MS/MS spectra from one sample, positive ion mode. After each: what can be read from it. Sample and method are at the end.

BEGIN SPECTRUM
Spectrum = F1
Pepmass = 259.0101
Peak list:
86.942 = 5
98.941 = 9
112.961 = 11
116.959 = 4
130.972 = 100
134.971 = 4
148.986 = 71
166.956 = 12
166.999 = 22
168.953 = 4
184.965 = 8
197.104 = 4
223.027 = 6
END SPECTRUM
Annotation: Reads as inorganic or metal-containing ion. This scan alone may not settle the call. Retention time: 4.4 min.

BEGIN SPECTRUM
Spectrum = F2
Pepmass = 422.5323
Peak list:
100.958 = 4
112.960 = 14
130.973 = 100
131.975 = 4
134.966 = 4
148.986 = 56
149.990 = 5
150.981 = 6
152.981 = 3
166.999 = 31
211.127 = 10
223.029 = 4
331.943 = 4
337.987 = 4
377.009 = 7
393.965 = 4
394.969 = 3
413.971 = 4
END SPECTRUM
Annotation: Reads as inorganic or metal-containing ion. Retention time: 4.7 min.

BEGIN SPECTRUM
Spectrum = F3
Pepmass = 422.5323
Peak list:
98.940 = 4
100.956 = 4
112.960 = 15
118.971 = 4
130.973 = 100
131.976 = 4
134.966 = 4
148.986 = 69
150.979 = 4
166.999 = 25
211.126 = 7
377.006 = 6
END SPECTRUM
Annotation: Reads as inorganic or metal-containing ion. Retention time: 4.7 min.

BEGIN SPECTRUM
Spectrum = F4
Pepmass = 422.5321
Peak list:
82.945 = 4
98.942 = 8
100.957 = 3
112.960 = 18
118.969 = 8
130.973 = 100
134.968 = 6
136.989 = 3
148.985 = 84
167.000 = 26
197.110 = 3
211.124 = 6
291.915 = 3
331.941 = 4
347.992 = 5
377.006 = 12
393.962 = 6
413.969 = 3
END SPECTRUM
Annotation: Reads as inorganic or metal-containing ion. Retention time: 4.7 min.

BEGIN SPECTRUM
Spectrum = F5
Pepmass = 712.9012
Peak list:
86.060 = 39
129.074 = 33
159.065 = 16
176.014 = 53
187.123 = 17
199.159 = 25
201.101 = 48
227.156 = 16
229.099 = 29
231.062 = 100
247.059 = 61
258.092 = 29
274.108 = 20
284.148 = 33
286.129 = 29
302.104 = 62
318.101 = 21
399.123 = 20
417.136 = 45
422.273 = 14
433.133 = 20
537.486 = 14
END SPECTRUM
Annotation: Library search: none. No confident formula. Fragments with one fitting formula: 159.065 C7H11O4+, 86.060 C4H8NO+. Retention time: 5.3 min.

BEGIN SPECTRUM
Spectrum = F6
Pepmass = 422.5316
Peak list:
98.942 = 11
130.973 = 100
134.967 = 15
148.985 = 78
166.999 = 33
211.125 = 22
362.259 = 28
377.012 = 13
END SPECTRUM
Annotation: Reads as inorganic or metal-containing ion. Retention time: 5.4 min.

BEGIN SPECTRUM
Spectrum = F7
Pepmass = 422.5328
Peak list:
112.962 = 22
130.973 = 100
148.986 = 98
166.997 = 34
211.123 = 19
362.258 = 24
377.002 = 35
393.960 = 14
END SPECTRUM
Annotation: Reads as inorganic or metal-containing ion. Retention time: 5.4 min.

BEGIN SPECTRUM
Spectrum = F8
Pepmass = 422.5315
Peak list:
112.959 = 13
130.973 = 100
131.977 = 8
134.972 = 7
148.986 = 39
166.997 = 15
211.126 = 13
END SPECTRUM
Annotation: Reads as inorganic or metal-containing ion. Retention time: 5.5 min.

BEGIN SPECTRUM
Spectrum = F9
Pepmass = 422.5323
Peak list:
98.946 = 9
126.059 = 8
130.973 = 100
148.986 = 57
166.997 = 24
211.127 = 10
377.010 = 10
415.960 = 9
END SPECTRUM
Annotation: Reads as inorganic or metal-containing ion. Retention time: 5.5 min.

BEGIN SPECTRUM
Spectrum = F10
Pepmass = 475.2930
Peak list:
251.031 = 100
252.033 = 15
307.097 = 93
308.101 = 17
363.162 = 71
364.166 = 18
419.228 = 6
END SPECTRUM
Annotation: Best ion formula, uncertain: C26H35N8O+. Another ion of the same compound would help confirm this. Some main peaks are unassigned, so the spectrum may be mixed. Retention time: 5.6 min.

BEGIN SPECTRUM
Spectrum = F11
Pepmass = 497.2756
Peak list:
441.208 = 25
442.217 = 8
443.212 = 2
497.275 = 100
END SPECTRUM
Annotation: Best ion formula, uncertain: C26H34N8NaO+. This scan alone may not settle the call. Retention time: 5.6 min.

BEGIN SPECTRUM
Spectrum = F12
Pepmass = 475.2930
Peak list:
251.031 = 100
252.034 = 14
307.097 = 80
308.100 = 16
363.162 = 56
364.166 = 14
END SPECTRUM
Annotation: Best ion formula, uncertain: C26H35N8O+. Another ion of the same compound would help confirm this. Some main peaks are unassigned, so the spectrum may be mixed. Retention time: 5.7 min.

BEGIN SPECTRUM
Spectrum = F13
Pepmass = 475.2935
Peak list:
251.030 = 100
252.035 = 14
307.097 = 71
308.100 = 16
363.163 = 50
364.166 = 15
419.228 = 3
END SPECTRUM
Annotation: Best ion formula, uncertain: C26H35N8O+. Another ion of the same compound would help confirm this. Some main peaks are unassigned, so the spectrum may be mixed. Retention time: 5.7 min.

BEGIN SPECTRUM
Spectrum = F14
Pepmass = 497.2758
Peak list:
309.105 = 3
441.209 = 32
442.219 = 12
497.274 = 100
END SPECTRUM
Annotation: Best ion formula, uncertain: C26H34N8NaO+. This scan alone may not settle the call. Retention time: 5.7 min.

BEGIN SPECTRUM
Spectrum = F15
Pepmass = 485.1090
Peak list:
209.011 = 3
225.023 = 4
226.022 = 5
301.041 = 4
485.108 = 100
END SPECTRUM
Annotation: Reads as siloxane background ion. This scan alone may not settle the call. Retention time: 5.7 min.

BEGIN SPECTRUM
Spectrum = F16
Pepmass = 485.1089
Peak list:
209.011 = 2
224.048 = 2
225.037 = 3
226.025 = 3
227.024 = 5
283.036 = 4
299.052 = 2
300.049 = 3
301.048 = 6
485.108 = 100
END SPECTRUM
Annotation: Reads as siloxane background ion. This scan alone may not settle the call. Retention time: 5.8 min.

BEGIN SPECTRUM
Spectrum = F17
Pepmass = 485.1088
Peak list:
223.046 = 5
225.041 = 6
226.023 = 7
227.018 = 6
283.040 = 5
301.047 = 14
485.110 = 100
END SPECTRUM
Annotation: Reads as siloxane background ion. This scan alone may not settle the call. Retention time: 5.8 min.

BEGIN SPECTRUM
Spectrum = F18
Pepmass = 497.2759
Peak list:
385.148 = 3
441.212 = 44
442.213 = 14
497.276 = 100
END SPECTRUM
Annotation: Best ion formula, uncertain: C27H37N4O5+. This scan alone may not settle the call. Retention time: 5.8 min.

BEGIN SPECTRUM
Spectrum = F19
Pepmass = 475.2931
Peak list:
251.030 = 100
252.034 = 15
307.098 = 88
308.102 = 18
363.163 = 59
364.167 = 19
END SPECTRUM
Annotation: Best ion formula, uncertain: C26H35N8O+. Another ion of the same compound would help confirm this. Some main peaks are unassigned, so the spectrum may be mixed. Retention time: 5.9 min.

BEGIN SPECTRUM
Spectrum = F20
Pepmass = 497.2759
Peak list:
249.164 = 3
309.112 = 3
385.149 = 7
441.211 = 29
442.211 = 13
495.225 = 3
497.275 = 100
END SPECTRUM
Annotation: Best ion formula, uncertain: C27H37N4O5+. This scan alone may not settle the call. Retention time: 5.9 min.

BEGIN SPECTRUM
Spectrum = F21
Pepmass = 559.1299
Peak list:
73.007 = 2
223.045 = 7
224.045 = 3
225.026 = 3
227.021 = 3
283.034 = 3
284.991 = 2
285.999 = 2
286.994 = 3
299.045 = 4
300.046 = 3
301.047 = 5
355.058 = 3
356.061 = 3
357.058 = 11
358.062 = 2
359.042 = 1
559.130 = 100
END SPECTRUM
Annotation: Best ion formula, uncertain: C26H25ClN6NaO3S+. This scan alone may not settle the call. Retention time: 6.2 min.
Chance of each structure for C26H25ClN6O3S [M+Na]+: N#CCCN(C1CCCC1)S(=O)(=O)c1ccc(Nc2ncc3c(n2)-c2ccc(Cl)cc2NC(=O)C3)cc1, p=8%; [C-]#[N+]CCN(C1CCCC1)S(=O)(=O)c1ccc(Nc2ncc3c(n2)-c2ccc(Cl)cc2NC(=O)C3)cc1, p=3%; none of these, p=89%
Peak formulas, by exact mass: 559.130: C26H25ClN6NaO3S+ precursor; 356.061: C18H15ClN3OS+; 286.994: C10H5ClN4NaO3+; 285.999: C11H6ClN3NaO3+

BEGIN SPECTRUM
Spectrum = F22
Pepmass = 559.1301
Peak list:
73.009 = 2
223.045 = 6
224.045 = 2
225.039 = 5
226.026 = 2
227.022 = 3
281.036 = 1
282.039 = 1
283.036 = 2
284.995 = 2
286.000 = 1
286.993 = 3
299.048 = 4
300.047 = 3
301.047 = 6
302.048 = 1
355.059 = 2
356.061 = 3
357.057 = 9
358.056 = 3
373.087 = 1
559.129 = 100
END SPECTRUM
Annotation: Best ion formula, uncertain: C26H25ClN6NaO3S+. This scan alone may not settle the call. Retention time: 6.2 min.
Chance of each structure for C26H25ClN6O3S [M+Na]+: N#CCCN(C1CCCC1)S(=O)(=O)c1ccc(Nc2ncc3c(n2)-c2ccc(Cl)cc2NC(=O)C3)cc1, p=8%; [C-]#[N+]CCN(C1CCCC1)S(=O)(=O)c1ccc(Nc2ncc3c(n2)-c2ccc(Cl)cc2NC(=O)C3)cc1, p=3%; none of these, p=89%
Peak formulas, by exact mass: 559.129: C26H25ClN6NaO3S+ precursor; 300.047: C19H10NOS+; 286.000: C9H5N5NaO3S+; 225.039: C8H11ClN2NaO2+

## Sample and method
MS platform: impact HD
Study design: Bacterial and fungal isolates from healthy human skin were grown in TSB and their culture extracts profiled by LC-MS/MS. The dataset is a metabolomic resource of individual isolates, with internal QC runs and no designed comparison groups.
Sample metadata: run type: pooled QC
Study: Human Skin Microbiome Isolates
MassIVE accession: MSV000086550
